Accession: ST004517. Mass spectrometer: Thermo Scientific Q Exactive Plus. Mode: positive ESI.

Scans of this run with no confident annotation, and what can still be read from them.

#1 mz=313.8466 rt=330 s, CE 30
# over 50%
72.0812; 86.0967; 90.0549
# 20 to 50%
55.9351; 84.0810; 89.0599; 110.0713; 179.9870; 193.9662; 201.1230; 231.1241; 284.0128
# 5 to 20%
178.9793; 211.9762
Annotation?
Small ions: 110.0713 C5H8N3+, 90.0549 C3H8NO2+, 89.0599 C4H9O2+, 86.0967 C5H12N+, 84.0810 C5H10N+, 72.0812 C4H10N+. The spectrum may be mixed.

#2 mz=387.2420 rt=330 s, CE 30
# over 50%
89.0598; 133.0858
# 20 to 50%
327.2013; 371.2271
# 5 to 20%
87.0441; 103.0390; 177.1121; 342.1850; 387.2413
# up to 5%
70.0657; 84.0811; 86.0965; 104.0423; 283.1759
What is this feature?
Ion C16H36NO9+, likely [M+NH4]+ of C16H32O9; structure open. The selected precursor is its M+1 isotope peak. Confidence 0.72.

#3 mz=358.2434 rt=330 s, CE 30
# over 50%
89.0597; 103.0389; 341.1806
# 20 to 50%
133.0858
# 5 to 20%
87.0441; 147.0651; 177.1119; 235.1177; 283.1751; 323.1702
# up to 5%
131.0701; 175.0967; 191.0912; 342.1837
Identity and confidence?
Ion formula probably C15H36NO8+. Confidence 0.61. The spectrum may be mixed.
Peak formulas, by exact mass: 283.1751: C12H27O7+ (C3H9NO lost); 177.1119: C8H17O4+ (C7H19NO4 lost); 147.0651: C6H11O4+; 131.0701: C6H11O3+; 103.0389: C4H7O3+; 89.0597: C4H9O2+; 87.0441: C4H7O2+

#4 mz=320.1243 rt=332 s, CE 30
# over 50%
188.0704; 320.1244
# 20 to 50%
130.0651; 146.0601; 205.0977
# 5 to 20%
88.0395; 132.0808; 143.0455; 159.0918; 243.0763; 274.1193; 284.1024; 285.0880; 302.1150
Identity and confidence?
[M+H]+ of C15H17N3O5; a weak lead is aspartyltryptophan, NC(CC(=O)O)C(=O)NC(Cc1c[nH]c2ccccc12)C(=O)O or something close to it. Class: Carboxylic acids and derivatives. Confidence 0.54.
Possible structures for C15H17N3O5 [M+H]+ (probability): aspartyltryptophan, NC(CC(=O)O)C(=O)NC(Cc1c[nH]c2ccccc12)C(=O)O, p=0.54; NC(CC(=O)NC(Cc1c[nH]c2ccccc12)C(=O)O)C(=O)O, p=0.03; something else, p=0.43
Peak formulas, by exact mass: 320.1244: C15H18N3O5+ precursor; 285.0880: C15H13N2O4+ (H2O + NH3 lost); 284.1024: C15H14N3O3+ (2 H2O lost); 274.1193: C14H16N3O3+ (CH2O2 lost); 243.0763: C13H11N2O3+ (C2H7NO2 lost); 205.0977: C11H13N2O2+ (C4H5NO3 lost); 188.0704: C11H10NO2+ (C4H8N2O3 lost); 159.0918: C10H11N2+ (C5H7NO5 lost); 146.0601: C9H8NO+ (C6H10N2O4 lost); 143.0455: C5H7N2O3+ (C10H11NO2 lost); 132.0808: C9H10N+ (C6H8N2O5 lost); 130.0651: C9H8N+ (C6H10N2O5 lost); 88.0395: C3H6NO2+

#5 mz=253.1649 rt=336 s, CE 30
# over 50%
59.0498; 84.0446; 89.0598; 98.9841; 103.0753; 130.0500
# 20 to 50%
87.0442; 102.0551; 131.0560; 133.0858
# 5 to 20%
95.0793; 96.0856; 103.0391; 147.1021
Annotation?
The ion is C11H25O6+.

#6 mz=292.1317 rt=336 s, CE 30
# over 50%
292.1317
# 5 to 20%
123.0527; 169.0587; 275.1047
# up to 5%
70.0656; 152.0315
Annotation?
Neutral losses: NH3 to 275.1047. Small ions: 70.0656 C4H8N+.

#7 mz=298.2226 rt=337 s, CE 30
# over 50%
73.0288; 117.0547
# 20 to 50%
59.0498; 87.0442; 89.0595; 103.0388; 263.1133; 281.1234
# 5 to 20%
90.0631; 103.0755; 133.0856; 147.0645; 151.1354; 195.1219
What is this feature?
Small ions: 89.0595 C4H9O2+, 87.0442 C4H7O2+, 73.0288 C3H5O2+, 59.0498 C3H7O+. The spectrum may be mixed.

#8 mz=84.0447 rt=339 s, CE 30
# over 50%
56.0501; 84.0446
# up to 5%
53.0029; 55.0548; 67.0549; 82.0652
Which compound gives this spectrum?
Ion C4H6NO+, likely [M+H]+ of C4H5NO; structure open. Confidence 0.80. The spectrum may be mixed.
Peak formulas, by exact mass: 84.0446: C4H6NO+ precursor; 56.0501: C3H6N+ (CO lost); 53.0029: C3HO+ (CH5N lost)

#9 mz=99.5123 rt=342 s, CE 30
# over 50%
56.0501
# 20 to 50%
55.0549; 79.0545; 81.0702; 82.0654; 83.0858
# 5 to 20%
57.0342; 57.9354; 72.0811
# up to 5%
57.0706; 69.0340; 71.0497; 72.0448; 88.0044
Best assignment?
No annotation. The spectrum may be mixed.

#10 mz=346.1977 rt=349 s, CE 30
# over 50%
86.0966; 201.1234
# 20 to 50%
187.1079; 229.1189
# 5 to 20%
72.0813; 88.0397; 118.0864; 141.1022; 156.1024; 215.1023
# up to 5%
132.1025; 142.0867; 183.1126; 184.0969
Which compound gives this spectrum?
[M+H]+ of C15H27N3O6; a weak lead is Asp-Leu-Val, CC(C)CC(NC(=O)C(N)CC(=O)O)C(=O)NC(C(=O)O)C(C)C or something close to it. Confidence 0.52.
Possible structures for C15H27N3O6 [M+H]+ (probability): Asp-Leu-Val, CC(C)CC(NC(=O)C(N)CC(=O)O)C(=O)NC(C(=O)O)C(C)C, p=0.08; Asp-Ile-Val, CCC(C)C(NC(=O)C(N)CC(=O)O)C(=O)NC(C(=O)O)C(C)C, p=0.07; something else, p=0.85
Peak formulas, by exact mass: 229.1189: C10H17N2O4+ (C5H11NO2 lost); 215.1023: C9H15N2O4+ (C6H13NO2 lost); 201.1234: C9H17N2O3+ (C6H11NO3 lost); 187.1079: C8H15N2O3+ (C7H13NO3 lost); 183.1126: C9H15N2O2+ (C6H13NO4 lost); 156.1024: C8H14NO2+ (C7H14N2O4 lost); 142.0867: C7H12NO2+; 141.1022: C7H13N2O+; 118.0864: C5H12NO2+; 88.0397: C3H6NO2+; 86.0966: C5H12N+; 72.0813: C4H10N+

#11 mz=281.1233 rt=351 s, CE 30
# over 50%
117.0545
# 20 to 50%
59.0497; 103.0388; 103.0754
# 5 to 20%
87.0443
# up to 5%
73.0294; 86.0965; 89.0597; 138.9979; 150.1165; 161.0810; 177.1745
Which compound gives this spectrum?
[M+H]+ of C11H20O8; best candidate, uncertain: COC(=O)COCCOCCOCCOCC(=O)O. Confidence 0.50.
Possible structures for C11H20O8 [M+H]+ (probability): COC(=O)COCCOCCOCCOCC(=O)O, p=0.50; something else, p=0.50
Peak formulas, by exact mass: 161.0810: C7H13O4+ (C4H8O4 lost); 117.0545: C5H9O3+ (C6H12O5 lost); 103.0754: C5H11O2+ (C6H10O6 lost); 103.0388: C4H7O3+ (C7H14O5 lost); 87.0443: C4H7O2+ (C7H14O6 lost); 59.0497: C3H7O+

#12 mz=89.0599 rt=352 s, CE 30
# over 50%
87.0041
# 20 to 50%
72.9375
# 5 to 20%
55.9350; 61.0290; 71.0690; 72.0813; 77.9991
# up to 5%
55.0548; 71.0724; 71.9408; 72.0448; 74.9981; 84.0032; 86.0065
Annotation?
The ion is C4H9O2+. This scan alone may not settle the call. Much of the strong signal is not assigned to this ion. The spectrum may be mixed.

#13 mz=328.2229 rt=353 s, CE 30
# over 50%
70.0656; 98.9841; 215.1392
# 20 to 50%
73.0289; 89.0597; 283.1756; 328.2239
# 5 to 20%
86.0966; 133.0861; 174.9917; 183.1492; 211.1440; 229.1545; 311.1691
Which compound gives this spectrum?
The ion is C16H30N3O4+. Confidence 1.00. The spectrum may be mixed.
Peak formulas, by exact mass: 328.2239: C16H30N3O4+ precursor; 229.1545: C11H21N2O3+ (C5H9NO lost); 215.1392: C10H19N2O3+ (C6H11NO lost); 211.1440: C11H19N2O2+ (C5H11NO2 lost); 183.1492: C10H19N2O+ (C6H11NO3 lost); 86.0966: C5H12N+; 73.0289: C3H5O2+; 70.0656: C4H8N+

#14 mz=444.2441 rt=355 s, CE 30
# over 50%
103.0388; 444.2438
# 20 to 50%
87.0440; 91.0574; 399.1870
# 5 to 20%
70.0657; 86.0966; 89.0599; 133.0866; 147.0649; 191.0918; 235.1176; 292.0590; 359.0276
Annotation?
Ion formula probably C18H38NO11+. Class: Carboxylic acids and derivatives. Confidence 0.87.
Peak formulas, by exact mass: 444.2438: C18H38NO11+ precursor; 399.1870: C16H31O11+ (C2H7N lost); 235.1176: C10H19O6+; 191.0918: C8H15O5+; 147.0649: C6H11O4+; 103.0388: C4H7O3+; 89.0599: C4H9O2+; 87.0440: C4H7O2+

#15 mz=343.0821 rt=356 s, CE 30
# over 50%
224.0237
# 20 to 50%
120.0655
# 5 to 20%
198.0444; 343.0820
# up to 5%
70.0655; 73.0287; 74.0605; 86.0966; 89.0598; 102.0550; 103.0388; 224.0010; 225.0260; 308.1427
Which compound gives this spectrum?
Small ions: 120.0655 C4H10NO3+.

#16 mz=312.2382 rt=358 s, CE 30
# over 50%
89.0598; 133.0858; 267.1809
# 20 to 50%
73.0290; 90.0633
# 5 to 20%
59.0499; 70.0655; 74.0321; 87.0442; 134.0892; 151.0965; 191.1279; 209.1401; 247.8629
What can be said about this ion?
Ion formula probably C14H34NO6+. Confidence 0.67.
Peak formulas, by exact mass: 267.1809: C12H27O6+ (C2H7N lost); 151.0965: C6H15O4+ (C8H19NO2 lost); 89.0598: C4H9O2+; 87.0442: C4H7O2+; 73.0290: C3H5O2+; 59.0499: C3H7O+

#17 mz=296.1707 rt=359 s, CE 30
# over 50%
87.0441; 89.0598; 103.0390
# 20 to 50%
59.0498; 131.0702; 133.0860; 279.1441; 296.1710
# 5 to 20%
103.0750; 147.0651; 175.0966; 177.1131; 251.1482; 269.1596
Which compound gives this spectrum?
[M+NH4]+ of C12H22O7; best candidate, uncertain: 1,4,7,10,13,16-hexaoxacyclooctadecan-2-one, O=C1COCCOCCOCCOCCOCCO1. Confidence 0.65.
Possible structures for C12H22O7 [M+NH4]+ (probability): 1,4,7,10,13,16-hexaoxacyclooctadecan-2-one, O=C1COCCOCCOCCOCCOCCO1, p=0.65; something else, p=0.35
Peak formulas, by exact mass: 296.1710: C12H26NO7+ precursor; 279.1441: C12H23O7+ (NH3 lost); 269.1596: C11H25O7+ (HCN lost); 251.1482: C11H23O6+ (CH3NO lost); 177.1131: C8H17O4+ (C4H9NO3 lost); 175.0966: C8H15O4+ (C4H11NO3 lost); 147.0651: C6H11O4+ (C6H15NO3 lost); 131.0702: C6H11O3+ (C6H15NO4 lost); 103.0750: C5H11O2+ (C7H15NO5 lost); 103.0390: C4H7O3+ (C8H19NO4 lost); 89.0598: C4H9O2+; 87.0441: C4H7O2+; 59.0498: C3H7O+

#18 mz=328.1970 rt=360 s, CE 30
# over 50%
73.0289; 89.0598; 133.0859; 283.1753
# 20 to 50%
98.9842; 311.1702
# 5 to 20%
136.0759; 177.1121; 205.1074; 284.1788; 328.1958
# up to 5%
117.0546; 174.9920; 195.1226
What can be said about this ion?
[M+NH4]+ of C13H26O8; best candidate, uncertain: O=COCCOCCOCCOCCOCCOCCO. Confidence 0.55.
Possible structures for C13H26O8 [M+NH4]+ (probability): O=COCCOCCOCCOCCOCCOCCO, p=0.55; something else, p=0.45
Peak formulas, by exact mass: 328.1958: C13H30NO8+ precursor; 311.1702: C13H27O8+ (NH3 lost); 283.1753: C12H27O7+ (CH3NO lost); 195.1226: C8H19O5+ (C5H11NO3 lost); 177.1121: C8H17O4+ (C5H13NO4 lost); 117.0546: C5H9O3+; 89.0598: C4H9O2+; 73.0289: C3H5O2+

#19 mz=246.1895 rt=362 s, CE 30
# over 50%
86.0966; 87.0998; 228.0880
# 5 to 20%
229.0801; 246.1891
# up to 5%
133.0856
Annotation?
The ion is C12H25N2O3+. The selected precursor is its M+1 isotope peak.

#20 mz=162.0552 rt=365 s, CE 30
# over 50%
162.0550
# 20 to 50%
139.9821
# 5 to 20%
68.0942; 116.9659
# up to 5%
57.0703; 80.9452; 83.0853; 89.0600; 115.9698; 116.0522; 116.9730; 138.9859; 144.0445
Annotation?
Ion formula probably C9H8NO2+. This ion alone may not settle the call.

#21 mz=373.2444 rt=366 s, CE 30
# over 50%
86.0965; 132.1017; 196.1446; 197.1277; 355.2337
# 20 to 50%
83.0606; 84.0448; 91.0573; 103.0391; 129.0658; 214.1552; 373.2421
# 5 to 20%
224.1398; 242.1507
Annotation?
[M+H]+ of C17H32N4O5; a weak lead is Gln-Leu-Ile, CCC(C)C(NC(=O)C(CC(C)C)NC(=O)C(N)CCC(N)=O)C(=O)O or something close to it. Confidence 0.52.
Possible structures for C17H32N4O5 [M+H]+ (probability): Gln-Ile-Leu, CCC(C)C(NC(=O)C(N)CCC(N)=O)C(=O)NC(CC(C)C)C(=O)O, p=0.08; Gln-Leu-Ile, CCC(C)C(NC(=O)C(CC(C)C)NC(=O)C(N)CCC(N)=O)C(=O)O, p=0.05; Gln-Leu-Leu, CC(C)CC(NC(=O)C(CC(C)C)NC(=O)C(N)CCC(N)=O)C(=O)O, p=0.05; something else, p=0.82
Peak formulas, by exact mass: 373.2421: C17H33N4O5+ precursor; 355.2337: C17H31N4O4+ (H2O lost); 242.1507: C11H20N3O3+ (C6H13NO2 lost); 224.1398: C11H18N3O2+ (C6H15NO3 lost); 214.1552: C10H20N3O2+ (C7H13NO3 lost); 197.1277: C10H17N2O2+ (C7H16N2O3 lost); 196.1446: C10H18N3O+ (C7H15NO4 lost); 132.1017: C6H14NO2+; 129.0658: C5H9N2O2+; 103.0391: C4H7O3+; 86.0965: C5H12N+; 84.0448: C4H6NO+; 83.0606: C4H7N2+

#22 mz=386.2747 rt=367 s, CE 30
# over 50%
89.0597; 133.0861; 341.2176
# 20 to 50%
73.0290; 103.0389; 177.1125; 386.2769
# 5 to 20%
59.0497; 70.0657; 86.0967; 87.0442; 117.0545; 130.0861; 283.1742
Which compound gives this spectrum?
Ion formula probably C17H40NO8+. This spectrum alone may not be enough to confirm it. Confidence 0.67.
Peak formulas, by exact mass: 386.2769: C17H40NO8+ precursor; 341.2176: C15H33O8+ (C2H7N lost); 283.1742: C12H27O7+ (C5H13NO lost); 177.1125: C8H17O4+; 117.0545: C5H9O3+; 103.0389: C4H7O3+; 89.0597: C4H9O2+; 87.0442: C4H7O2+; 73.0290: C3H5O2+; 59.0497: C3H7O+

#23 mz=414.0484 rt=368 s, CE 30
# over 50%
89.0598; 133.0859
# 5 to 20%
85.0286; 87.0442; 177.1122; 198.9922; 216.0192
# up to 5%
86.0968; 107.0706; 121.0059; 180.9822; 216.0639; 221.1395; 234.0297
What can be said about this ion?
Ion C12H23Cl3NO8+, likely [M+NH4]+ of C12H19Cl3O8; structure open. This ion alone may not settle the call. Confidence 0.83.
Peak formulas, by exact mass: 216.0192: C6H12Cl2NO3+ (C6H11ClO5 lost); 198.9922: C6H9Cl2O3+; 177.1122: C8H17O4+; 89.0598: C4H9O2+; 87.0442: C4H7O2+; 85.0286: C4H5O2+

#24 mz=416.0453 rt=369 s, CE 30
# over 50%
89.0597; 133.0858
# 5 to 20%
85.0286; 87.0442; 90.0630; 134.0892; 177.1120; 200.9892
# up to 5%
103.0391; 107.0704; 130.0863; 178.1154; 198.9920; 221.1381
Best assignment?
Formula candidates: C15H19BrN3O6+ 0.17. Small ions: 89.0597 C4H9O2+, 87.0442 C4H7O2+, 85.0286 C4H5O2+. The spectrum may be mixed.

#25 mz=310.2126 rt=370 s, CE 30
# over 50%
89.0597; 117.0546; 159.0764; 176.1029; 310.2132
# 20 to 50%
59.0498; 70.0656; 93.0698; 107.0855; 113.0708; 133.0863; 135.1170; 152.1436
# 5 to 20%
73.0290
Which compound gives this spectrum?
Ion formula probably C16H28N3O3+. Confidence 0.65.
Peak formulas, by exact mass: 310.2132: C16H28N3O3+ precursor; 176.1029: C6H14N3O3+ (C10H14 lost); 159.0764: C6H11N2O3+ (C10H17N lost); 152.1436: C10H18N+ (C6H10N2O3 lost); 135.1170: C10H15+ (C6H13N3O3 lost); 117.0546: C5H9O3+ (C11H19N3 lost); 113.0708: C5H9N2O+ (C11H19NO2 lost); 107.0855: C8H11+; 93.0698: C7H9+; 73.0290: C3H5O2+; 70.0656: C4H8N+; 59.0498: C3H7O+

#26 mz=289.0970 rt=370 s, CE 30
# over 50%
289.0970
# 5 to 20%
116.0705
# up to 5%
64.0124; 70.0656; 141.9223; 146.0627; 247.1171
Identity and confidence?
Formula candidates: C18H13N2O2+ 0.22. Small ions: 116.0705 C5H10NO2+, 70.0656 C4H8N+.

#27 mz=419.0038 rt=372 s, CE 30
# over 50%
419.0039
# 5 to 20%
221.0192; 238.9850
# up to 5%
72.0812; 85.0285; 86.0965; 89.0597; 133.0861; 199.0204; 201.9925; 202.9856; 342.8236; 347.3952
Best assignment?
Formula candidates: C13H13N2O10P2+ 0.17; C15H13Cl2N2O8+ 0.12. Small ions: 89.0597 C4H9O2+, 86.0965 C5H12N+, 85.0285 C4H5O2+, 72.0812 C4H10N+.

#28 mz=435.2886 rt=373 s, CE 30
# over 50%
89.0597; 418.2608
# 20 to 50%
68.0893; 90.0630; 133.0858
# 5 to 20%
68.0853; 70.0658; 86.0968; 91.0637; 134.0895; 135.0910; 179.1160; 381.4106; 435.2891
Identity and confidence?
Small ions: 135.0910 C8H11N2+, 89.0597 C4H9O2+, 86.0968 C5H12N+, 70.0658 C4H8N+.

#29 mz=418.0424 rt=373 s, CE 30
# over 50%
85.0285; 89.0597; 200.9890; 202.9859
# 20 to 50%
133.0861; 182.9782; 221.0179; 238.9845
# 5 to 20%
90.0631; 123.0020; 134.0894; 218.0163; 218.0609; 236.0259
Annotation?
Small ions: 89.0597 C4H9O2+, 85.0285 C4H5O2+.
